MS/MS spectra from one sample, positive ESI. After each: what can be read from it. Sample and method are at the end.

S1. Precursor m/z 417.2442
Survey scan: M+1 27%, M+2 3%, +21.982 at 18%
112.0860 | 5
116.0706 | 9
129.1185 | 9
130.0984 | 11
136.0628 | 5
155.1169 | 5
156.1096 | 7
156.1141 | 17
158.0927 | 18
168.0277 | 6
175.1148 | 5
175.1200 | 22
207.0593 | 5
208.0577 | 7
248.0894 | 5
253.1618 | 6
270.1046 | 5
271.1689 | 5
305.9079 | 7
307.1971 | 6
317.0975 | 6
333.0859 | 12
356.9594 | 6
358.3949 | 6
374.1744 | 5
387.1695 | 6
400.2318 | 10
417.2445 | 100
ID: Ion C17H33N6O6+, likely [M+H]+ of C17H32N6O6; structure open. Likely class: Polypeptides. A better scan would help confirm this. Observed at 3.1 min. Collision energy 15.
Annotated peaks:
  116.0706 C5H10NO2+
  130.0984 C5H12N3O+
  156.1141 C7H14N3O+
  158.0927 C6H12N3O2+
  168.0277 C5H4N4O3+•
  208.0577 C5H10N3O6+
  253.1618 C7H21N6O4+
  271.1689 C16H21N3O+•
  307.1971 C12H27N4O5+
  417.2445 precursor

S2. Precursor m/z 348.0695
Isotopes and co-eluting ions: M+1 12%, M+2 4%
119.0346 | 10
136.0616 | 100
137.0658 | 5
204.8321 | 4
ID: Likely adenosine 5'-monophosphate, Nc1ncnc2c1ncn2C1OC(COP(=O)(O)O)C(O)C1O or a close isomer (C10H14N5O7P, [M+H]+). Observed at 4.2 min. Collision energy 15.
Chance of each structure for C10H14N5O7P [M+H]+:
  adenosine 5'-monophosphate, Nc1ncnc2c1ncn2C1OC(COP(=O)(O)O)C(O)C1O, p=0.28
  3'-AMP, Nc1ncnc2c1ncn2C1OC(CO)C(OP(=O)(O)O)C1O, p=0.05
  2'-Adenylic acid, Nc1ncnc2c1ncn2C1OC(CO)C(O)C1OP(=O)(O)O, p=0.04
  other, p=0.63
Annotated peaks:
  136.0616 C5H6N5+

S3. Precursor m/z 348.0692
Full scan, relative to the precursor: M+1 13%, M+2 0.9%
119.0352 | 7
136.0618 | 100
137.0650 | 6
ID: Likely adenosine 5'-monophosphate, Nc1ncnc2c1ncn2C1OC(COP(=O)(O)O)C(O)C1O or a close isomer (C10H14N5O7P, [M+H]+). Observed at 4.5 min. Collision energy 15.
Chance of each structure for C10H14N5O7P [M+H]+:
  adenosine 5'-monophosphate, Nc1ncnc2c1ncn2C1OC(COP(=O)(O)O)C(O)C1O, p=0.29
  3'-AMP, Nc1ncnc2c1ncn2C1OC(CO)C(OP(=O)(O)O)C1O, p=0.05
  2'-Adenylic acid, Nc1ncnc2c1ncn2C1OC(CO)C(O)C1OP(=O)(O)O, p=0.04
  other, p=0.62
Annotated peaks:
  119.0352 C5H3N4+
  136.0618 C5H6N5+

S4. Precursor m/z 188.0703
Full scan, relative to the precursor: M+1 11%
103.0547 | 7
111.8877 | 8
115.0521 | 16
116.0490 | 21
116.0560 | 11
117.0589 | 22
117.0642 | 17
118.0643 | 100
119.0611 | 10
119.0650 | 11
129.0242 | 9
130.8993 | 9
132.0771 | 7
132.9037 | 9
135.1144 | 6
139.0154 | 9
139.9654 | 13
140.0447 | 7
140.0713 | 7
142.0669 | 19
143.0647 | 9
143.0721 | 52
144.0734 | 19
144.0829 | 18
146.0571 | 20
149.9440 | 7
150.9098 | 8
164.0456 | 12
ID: Ion formula C11H10NO2+; adduct and structure open. Observed at 4.6 min. Collision energy 15.

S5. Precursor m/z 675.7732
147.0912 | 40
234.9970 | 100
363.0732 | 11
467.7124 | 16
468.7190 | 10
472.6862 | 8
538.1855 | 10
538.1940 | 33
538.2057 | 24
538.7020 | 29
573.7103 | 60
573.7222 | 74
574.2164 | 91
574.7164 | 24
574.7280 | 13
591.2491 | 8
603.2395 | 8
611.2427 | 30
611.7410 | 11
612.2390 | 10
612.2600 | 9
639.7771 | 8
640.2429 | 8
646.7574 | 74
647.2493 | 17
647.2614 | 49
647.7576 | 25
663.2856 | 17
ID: Low-mass fragments fit 147.0912 C9H11N2+. No formula scored well. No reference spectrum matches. The spectrum may be mixed. Observed at 4.8 min. Collision energy 15.

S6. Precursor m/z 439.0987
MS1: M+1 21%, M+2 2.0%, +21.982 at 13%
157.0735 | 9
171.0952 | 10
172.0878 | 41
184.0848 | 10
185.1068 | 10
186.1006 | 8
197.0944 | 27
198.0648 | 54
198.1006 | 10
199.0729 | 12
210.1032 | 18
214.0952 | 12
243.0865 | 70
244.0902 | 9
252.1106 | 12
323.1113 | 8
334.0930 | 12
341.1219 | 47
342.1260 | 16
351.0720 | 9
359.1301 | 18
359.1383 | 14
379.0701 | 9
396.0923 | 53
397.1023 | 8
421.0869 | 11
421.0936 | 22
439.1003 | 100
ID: Ion C17H20N4O8P+, likely [M+H]+ of C17H19N4O8P; structure open. Observed at 4.8 min. Collision energy 15.

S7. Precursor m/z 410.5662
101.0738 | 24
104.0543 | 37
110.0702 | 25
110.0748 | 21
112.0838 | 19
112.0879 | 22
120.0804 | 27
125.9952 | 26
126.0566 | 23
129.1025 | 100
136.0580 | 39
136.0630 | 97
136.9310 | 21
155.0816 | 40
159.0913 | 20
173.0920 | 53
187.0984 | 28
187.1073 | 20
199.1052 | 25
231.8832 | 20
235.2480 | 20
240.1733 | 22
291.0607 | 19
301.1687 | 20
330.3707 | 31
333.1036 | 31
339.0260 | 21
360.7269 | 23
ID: Low-mass fragments fit 173.0920 C7H13N2O3+, 159.0913 C10H11N2+, 129.1025 C6H13N2O+, 120.0804 C8H10N+. Often a marker: 159.0913 (tryptophan immonium), 120.0804 (phenylalanine immonium); isomers are possible. No formula scored well. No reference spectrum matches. The spectrum may be mixed. Observed at 5.1 min. Collision energy 15.

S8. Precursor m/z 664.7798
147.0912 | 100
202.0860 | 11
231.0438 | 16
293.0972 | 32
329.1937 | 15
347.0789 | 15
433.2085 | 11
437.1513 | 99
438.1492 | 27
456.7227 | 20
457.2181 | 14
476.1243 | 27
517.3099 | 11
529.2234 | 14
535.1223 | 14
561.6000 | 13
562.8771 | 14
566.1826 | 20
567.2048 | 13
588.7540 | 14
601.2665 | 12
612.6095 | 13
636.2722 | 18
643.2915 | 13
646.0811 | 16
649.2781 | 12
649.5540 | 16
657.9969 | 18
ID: Reads as multiply charged ion. This ion alone may not settle the call. The spectrum may be mixed. Observed at 5.1 min. Collision energy 15.

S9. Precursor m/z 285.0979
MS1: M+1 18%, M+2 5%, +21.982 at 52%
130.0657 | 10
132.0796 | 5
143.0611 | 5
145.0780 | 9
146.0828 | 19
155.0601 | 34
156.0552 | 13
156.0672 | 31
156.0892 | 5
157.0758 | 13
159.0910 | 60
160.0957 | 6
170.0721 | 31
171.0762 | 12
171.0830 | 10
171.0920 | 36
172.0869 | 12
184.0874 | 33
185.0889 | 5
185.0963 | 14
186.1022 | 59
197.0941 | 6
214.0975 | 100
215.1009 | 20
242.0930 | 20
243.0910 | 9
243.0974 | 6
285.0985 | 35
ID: Neutral losses: HNCO to 242.0930. Low-mass fragments fit 171.0920 C11H11N2+, 159.0910 C10H11N2+, 157.0758 C10H9N2+, 156.0552 C9H6N3+, 130.0657 C9H8N+. Often a marker: 159.0910 (tryptophan immonium); isomers are possible. No formula scored well. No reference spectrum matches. Observed at 6.1 min. Collision energy 15.

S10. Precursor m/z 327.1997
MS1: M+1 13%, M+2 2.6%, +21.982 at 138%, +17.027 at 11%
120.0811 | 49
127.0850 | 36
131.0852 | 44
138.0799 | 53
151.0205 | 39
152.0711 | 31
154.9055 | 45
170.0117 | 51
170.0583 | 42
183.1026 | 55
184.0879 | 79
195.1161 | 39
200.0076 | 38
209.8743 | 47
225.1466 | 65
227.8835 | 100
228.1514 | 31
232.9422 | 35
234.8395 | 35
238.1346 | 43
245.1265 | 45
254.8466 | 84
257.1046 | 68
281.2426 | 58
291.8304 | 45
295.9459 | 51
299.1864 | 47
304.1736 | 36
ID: Low-mass fragments fit 120.0811 C8H10N+. Often a marker: 120.0811 (phenylalanine immonium); isomers are possible. No formula scored well. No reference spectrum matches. Observed at 6.1 min. Collision energy 15.

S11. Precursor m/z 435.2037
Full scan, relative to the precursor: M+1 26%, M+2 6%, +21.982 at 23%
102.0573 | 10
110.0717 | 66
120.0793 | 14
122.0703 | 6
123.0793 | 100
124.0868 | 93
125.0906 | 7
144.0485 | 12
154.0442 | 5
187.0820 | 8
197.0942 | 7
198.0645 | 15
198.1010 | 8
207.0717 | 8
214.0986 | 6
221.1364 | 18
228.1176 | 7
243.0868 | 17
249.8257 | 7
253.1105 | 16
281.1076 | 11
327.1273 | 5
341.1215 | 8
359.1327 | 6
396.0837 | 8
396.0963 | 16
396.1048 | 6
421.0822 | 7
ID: Low-mass fragments fit 124.0868 C6H10N3+. Candidate ion formulas, none certain: C21H31N4O4S+ (score 0.29, explains 74%). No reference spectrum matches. Observed at 6.4 min. Collision energy 15.

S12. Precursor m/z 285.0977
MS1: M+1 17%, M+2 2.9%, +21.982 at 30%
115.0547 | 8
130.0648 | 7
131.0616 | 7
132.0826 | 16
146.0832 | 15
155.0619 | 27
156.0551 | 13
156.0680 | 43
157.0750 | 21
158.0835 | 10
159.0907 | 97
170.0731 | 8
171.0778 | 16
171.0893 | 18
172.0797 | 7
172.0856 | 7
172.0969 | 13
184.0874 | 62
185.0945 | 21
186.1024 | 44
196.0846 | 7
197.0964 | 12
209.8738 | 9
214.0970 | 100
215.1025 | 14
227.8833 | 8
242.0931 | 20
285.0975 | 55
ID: Neutral losses: HNCO to 242.0931. Low-mass fragments fit 156.0551 C9H6N3+, 130.0648 C9H8N+, 115.0547 C9H7+. No formula scored well. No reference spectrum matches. Observed at 6.6 min. Collision energy 15.

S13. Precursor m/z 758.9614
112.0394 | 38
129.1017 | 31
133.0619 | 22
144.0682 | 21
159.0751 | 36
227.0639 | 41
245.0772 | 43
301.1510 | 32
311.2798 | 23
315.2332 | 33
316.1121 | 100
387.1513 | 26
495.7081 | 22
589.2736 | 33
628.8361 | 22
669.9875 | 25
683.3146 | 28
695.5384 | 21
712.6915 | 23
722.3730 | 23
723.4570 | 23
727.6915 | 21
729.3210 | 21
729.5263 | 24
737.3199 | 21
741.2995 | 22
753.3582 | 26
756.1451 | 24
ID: Low-mass fragments fit 112.0394 C5H6NO2+. No formula scored well. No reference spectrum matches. The spectrum may be mixed. Observed at 6.8 min. Collision energy 15.

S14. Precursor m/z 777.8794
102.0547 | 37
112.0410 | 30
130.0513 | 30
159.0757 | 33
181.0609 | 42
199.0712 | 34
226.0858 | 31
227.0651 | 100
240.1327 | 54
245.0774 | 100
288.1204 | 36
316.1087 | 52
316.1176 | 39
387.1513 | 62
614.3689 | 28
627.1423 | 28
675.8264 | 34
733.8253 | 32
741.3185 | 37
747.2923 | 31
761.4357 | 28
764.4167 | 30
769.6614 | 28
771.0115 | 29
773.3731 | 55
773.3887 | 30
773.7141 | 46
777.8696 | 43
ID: Reads as multiply charged ion. This ion alone may not settle the call. The spectrum may be mixed. Observed at 6.9 min. Collision energy 15.

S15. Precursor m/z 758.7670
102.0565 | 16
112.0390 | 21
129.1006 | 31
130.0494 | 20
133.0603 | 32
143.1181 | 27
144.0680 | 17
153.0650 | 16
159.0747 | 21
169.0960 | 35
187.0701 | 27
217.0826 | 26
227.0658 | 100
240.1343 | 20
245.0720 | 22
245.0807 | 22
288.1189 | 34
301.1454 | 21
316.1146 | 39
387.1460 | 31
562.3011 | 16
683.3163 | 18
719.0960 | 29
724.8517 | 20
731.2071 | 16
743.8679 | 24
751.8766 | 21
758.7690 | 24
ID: Low-mass fragments fit 143.1181 C7H15N2O+, 130.0494 C5H8NO3+, 112.0390 C5H6NO2+. No formula scored well. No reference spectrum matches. The spectrum may be mixed. Observed at 7.2 min. Collision energy 15.

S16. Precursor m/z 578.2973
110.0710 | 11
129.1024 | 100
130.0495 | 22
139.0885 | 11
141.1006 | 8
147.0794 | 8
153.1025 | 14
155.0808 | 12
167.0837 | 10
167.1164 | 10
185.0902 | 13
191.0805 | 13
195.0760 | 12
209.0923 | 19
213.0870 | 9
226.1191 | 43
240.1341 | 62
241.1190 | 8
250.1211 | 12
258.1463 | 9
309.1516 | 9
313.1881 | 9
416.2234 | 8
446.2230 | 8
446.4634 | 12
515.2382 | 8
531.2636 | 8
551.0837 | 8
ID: Low-mass fragments fit 153.1025 C8H13N2O+, 130.0495 C5H8NO3+, 129.1024 C6H13N2O+, 110.0710 C5H8N3+. No formula scored well. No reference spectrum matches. The spectrum may be mixed. Observed at 7.7 min. Collision energy 15.

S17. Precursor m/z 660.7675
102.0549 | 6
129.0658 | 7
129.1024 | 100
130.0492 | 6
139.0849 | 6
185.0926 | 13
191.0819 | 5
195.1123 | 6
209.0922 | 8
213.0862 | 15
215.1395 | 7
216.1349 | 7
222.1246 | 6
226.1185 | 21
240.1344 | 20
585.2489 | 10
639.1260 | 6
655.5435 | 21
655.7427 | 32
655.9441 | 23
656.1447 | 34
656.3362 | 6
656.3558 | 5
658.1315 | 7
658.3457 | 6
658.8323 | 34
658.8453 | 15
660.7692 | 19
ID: Low-mass fragments fit 130.0492 C5H8NO3+, 129.1024 C6H13N2O+, 129.0658 C5H9N2O2+, 102.0549 C4H8NO2+. No formula scored well. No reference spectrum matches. The spectrum may be mixed. Observed at 7.8 min. Collision energy 15.

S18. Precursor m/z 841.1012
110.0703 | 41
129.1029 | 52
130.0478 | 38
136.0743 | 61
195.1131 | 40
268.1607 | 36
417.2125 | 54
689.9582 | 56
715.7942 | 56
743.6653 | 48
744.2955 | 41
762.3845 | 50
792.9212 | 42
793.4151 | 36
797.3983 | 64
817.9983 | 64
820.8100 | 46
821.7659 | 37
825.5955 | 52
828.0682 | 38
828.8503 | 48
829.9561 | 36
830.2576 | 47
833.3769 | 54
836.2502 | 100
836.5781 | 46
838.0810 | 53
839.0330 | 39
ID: Reads as multiply charged ion. This ion alone may not settle the call. The spectrum may be mixed. Observed at 8.4 min. Collision energy 15.

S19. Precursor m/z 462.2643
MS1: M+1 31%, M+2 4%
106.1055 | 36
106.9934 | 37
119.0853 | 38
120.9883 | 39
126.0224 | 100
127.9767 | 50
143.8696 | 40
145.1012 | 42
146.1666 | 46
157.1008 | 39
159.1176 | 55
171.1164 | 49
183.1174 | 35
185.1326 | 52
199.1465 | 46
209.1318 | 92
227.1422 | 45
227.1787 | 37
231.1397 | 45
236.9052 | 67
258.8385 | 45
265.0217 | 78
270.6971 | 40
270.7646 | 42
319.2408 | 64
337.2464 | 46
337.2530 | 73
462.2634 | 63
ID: Low-mass fragments fit 171.1164 C13H15+, 159.1176 C12H15+, 157.1008 C12H13+, 145.1012 C11H13+, 119.0853 C9H11+. No formula scored well. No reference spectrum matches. Observed at 11.2 min. Collision energy 15.

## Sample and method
MS platform: Waters SYNAPT G2-S
